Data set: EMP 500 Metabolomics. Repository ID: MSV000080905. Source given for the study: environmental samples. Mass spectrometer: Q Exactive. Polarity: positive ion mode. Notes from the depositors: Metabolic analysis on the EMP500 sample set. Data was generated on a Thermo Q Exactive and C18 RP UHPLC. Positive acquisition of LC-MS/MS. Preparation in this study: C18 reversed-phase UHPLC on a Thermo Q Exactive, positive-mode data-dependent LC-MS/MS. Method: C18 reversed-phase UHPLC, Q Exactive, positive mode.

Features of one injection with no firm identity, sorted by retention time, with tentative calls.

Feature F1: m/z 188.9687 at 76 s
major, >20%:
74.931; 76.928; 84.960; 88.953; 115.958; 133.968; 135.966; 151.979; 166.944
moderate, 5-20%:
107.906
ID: Likely inorganic or metal-containing ion.

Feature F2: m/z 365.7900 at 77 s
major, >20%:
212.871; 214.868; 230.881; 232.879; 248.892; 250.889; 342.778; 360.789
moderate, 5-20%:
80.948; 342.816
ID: Likely inorganic or metal-containing ion.

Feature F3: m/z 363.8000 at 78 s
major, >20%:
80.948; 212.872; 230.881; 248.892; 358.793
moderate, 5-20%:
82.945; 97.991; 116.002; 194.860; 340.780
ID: Likely inorganic or metal-containing ion.

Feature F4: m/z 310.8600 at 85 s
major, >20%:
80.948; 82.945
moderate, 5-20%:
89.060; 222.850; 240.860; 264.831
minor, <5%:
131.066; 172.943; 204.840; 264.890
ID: Likely inorganic or metal-containing ion.

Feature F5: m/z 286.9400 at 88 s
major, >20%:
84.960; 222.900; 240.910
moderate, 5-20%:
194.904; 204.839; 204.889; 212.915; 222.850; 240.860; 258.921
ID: Likely inorganic or metal-containing ion.

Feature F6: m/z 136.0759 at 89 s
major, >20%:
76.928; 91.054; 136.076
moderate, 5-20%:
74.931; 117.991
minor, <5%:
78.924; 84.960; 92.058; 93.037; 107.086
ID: Composition C8H10NO+; not identified further. A better scan would help confirm this.
Assigned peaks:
- 91.054 = C7H7+ loss of CH3NO
- 136.076 = C8H10NO+ precursor

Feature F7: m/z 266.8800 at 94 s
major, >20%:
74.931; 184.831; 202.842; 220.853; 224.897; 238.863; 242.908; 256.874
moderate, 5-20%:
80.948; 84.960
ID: Likely inorganic or metal-containing ion.

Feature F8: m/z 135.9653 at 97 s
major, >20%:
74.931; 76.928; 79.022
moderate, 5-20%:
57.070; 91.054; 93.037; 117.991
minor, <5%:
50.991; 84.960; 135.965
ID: Likely inorganic or metal-containing ion.

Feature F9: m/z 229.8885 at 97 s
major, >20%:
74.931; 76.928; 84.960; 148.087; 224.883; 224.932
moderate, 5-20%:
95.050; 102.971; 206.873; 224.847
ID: Likely inorganic or metal-containing ion.

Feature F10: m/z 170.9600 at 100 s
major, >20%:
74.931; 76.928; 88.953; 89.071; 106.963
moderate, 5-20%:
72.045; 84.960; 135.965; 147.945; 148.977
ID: Likely inorganic or metal-containing ion.

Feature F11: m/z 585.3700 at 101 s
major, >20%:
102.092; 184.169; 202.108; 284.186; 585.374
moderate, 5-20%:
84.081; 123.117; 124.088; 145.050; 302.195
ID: Small ions: 123.117 C9H15+, 102.092 C5H12NO+, 84.081 C5H10N+. Often a marker: 84.081 (lysine or pipecolate immonium); isomers are possible. Candidate ion formulas, none certain: C27H58N2O7PS+ (score 0.33, explains 100%). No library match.

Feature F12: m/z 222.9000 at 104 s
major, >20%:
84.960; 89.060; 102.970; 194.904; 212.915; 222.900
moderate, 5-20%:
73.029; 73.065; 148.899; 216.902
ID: Likely inorganic or metal-containing ion.

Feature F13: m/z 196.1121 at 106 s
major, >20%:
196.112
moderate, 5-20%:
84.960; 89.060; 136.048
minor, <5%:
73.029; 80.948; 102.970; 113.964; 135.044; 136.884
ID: Ion formula probably C14H14N+. Possibly formed in the source.

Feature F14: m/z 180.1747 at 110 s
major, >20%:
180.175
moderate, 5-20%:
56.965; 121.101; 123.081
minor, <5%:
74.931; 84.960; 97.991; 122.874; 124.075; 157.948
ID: Composition C12H22N+; not identified further.

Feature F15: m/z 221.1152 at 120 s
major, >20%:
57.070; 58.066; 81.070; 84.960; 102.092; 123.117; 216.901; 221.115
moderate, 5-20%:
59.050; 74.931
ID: Small ions: 123.117 C9H15+, 81.070 C6H9+, 59.050 C3H7O+, 58.066 C3H8N+, 57.070 C4H9+. Formula: undetermined. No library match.

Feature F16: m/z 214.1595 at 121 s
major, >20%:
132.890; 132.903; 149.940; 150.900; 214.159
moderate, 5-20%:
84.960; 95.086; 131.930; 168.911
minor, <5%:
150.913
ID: Small ions: 95.086 C7H11+. Formula: undetermined. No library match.

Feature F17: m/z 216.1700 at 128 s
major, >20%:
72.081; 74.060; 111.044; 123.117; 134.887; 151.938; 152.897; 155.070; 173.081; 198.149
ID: Small ions: 74.060 C3H8NO+, 72.081 C4H10N+. Formula: undetermined. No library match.

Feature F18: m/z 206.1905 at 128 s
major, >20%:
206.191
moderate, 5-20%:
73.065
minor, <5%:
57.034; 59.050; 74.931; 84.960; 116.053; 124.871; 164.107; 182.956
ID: Formula: undetermined. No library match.

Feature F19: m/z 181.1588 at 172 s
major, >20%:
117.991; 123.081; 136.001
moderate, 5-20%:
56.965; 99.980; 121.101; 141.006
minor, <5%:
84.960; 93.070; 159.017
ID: Likely formula C12H20O ([M+H]+, ion C12H21O+). Much of the strong signal is not assigned to this ion.

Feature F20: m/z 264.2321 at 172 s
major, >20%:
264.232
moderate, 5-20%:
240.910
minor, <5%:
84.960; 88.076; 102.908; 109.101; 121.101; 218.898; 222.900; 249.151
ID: Small ions: 121.101 C9H13+, 109.101 C8H13+, 88.076 C4H10NO+. Formula: undetermined. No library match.

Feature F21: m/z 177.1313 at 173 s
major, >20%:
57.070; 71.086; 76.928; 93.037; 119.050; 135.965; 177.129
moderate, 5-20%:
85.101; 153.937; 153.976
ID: Likely formula C9H20OS ([M+H]+, ion C9H21OS+).

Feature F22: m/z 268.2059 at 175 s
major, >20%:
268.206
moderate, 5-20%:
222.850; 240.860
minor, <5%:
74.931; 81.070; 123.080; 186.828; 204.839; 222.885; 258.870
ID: Small ions: 81.070 C6H9+. Formula: undetermined. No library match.

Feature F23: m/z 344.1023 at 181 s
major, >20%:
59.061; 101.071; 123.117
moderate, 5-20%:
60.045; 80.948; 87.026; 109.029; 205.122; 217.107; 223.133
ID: Small ions: 123.117 C9H15+, 109.029 C6H5O2+, 101.071 C4H9N2O+, 60.045 C2H6NO+, 59.061 C2H7N2+. Candidate ion formulas, none certain: C12H18N5O5S+ (score 0.22, explains 91%). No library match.

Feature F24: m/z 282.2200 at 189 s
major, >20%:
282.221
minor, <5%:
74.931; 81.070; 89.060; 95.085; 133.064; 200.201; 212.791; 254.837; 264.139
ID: Composition C18H29NNa+; not identified further. Another ion of the same compound would help confirm this.

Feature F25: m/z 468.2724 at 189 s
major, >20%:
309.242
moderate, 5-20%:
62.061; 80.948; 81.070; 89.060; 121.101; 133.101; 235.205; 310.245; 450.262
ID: Precursor loses H2O to 450.262. Small ions: 133.101 C10H13+, 121.101 C9H13+, 89.060 C4H9O2+, 81.070 C6H9+, 62.061 C2H8NO+. Formula: undetermined. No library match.

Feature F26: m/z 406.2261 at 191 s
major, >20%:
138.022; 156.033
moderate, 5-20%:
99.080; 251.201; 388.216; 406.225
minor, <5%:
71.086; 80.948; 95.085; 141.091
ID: Candidate ion formulas, none certain: C19H36NO6S+ (score 0.50, explains 93%); C22H33ClN3O2+ (score 0.11, explains 93%). The first would be C19H35NO6S as [M+H]+. Under C19H36NO6S+: peaks explained: 388.216 C19H34NO5S+, 251.201 C16H27O2+, 156.033 C3H10NO4S+, 138.022 C3H8NO3S+, 99.080 C6H11O+. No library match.

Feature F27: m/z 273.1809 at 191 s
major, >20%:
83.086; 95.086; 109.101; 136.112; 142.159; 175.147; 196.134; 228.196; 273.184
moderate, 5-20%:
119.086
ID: Likely formula C13H21NO4 ([M+NH4]+, ion C13H25N2O4+). A better scan would help confirm this.
Assigned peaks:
- 83.086 = C6H11+ loss of C7H14N2O4
- 95.086 = C7H11+ loss of C6H14N2O4
- 109.101 = C8H13+ loss of C5H12N2O4
- 119.086 = C9H11+ loss of C4H14N2O4
- 136.112 = C9H14N+ loss of C4H11NO4
- 142.159 = C9H20N+ loss of C4H5NO4
- 196.134 = C11H18NO2+ loss of C2H7NO2
- 273.184 = C13H25N2O4+ precursor

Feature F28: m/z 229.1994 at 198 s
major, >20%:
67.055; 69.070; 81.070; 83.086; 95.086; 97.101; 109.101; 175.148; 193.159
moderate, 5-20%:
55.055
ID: Composition C13H26NO2+; not identified further. The selected precursor is its M+1 isotope peak.

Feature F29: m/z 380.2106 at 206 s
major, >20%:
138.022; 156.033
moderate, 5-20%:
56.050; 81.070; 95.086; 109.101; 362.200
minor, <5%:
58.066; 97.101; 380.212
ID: Ion formula probably C24H27N3Na+. Another ion of the same compound would help confirm this. Much of the strong signal is not assigned to this ion.

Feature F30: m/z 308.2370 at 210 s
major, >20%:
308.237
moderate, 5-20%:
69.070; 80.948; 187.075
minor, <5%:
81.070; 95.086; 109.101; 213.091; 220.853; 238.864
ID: Small ions: 109.101 C8H13+, 95.086 C7H11+, 81.070 C6H9+, 69.070 C5H9+. Formula: undetermined. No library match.

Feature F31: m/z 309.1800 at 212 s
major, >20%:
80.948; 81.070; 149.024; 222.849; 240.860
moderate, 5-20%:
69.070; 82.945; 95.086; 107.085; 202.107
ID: Ion formula probably C16H25N2O4+. This spectrum alone may not be enough to confirm it.
Assigned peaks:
- 69.070 = C5H9+
- 81.070 = C6H9+
- 95.086 = C7H11+
- 107.085 = C8H11+
- 149.024 = C8H5O3+ loss of C8H20N2O
- 202.107 = C9H16NO4+ loss of C7H9N

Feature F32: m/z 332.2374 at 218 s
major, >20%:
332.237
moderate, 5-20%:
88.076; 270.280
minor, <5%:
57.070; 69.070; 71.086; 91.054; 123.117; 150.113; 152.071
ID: Ion formula probably C24H30N+. Another ion of the same compound would help confirm this.

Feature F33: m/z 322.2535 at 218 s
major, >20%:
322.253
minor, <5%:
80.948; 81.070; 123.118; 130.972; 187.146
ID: Ion formula probably C23H32N+. A better scan would help confirm this.

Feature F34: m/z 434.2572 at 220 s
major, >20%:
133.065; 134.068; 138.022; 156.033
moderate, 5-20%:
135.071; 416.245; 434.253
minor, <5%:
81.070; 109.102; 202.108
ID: Candidate ion formulas, none certain: C21H40NO6S+ (score 0.56, explains 83%). The first would be C21H39NO6S as [M+H]+. Under C21H40NO6S+: main product ions: 416.245 C21H38NO5S+, 156.033 C3H10NO4S+, 138.022 C3H8NO3S+, 133.065 C9H9O+. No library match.
